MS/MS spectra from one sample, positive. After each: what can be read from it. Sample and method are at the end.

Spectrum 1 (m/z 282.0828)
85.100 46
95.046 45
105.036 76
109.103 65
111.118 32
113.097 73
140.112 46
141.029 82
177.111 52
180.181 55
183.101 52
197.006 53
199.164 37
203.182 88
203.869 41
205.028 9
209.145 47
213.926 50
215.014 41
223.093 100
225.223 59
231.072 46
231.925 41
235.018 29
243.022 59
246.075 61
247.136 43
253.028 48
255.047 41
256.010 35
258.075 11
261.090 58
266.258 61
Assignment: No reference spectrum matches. No formula scored well. Low-mass fragments fit 141.029 C5H5N2O3+, 113.097 C7H13O+. tR 1.3 min.

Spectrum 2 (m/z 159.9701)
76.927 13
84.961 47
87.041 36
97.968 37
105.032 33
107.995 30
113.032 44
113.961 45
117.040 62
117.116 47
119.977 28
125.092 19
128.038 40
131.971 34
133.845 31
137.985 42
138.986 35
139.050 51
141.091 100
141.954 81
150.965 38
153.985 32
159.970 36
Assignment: Best ion formula, uncertain: C4H2NO4S+. This spectrum alone may not be enough to confirm it. Some main peaks are unassigned, so the spectrum may be mixed. tR 1.4 min.

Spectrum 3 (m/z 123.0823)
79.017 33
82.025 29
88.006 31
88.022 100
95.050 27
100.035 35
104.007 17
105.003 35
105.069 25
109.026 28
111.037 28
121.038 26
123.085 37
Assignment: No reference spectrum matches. No formula scored well. Mass differences fit C2H4 to 95.050. Low-mass fragments fit 95.050 C6H7O+. tR 1.6 min.

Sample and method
Organism: Homo sapiens
Instrument: maXis (Bruker Daltonics maXis series)
Preparation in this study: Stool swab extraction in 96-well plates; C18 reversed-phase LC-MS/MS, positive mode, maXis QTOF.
Sample metadata: material: human stool
Project: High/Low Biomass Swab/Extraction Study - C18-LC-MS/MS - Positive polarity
Tags: HighBiomass, LowBiomass
